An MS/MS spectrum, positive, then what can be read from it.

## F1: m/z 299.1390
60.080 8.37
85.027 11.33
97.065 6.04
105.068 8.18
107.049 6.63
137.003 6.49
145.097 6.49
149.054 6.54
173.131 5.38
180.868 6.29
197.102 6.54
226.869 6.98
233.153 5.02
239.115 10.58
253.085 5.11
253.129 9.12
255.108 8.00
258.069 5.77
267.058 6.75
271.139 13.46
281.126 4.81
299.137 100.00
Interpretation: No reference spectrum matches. No confident formula. Fragments with one fitting formula: 60.080 C3H10N+.

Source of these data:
Organism: Homo sapiens
Instrument: 6545 Q-TOF LC/MS
Title: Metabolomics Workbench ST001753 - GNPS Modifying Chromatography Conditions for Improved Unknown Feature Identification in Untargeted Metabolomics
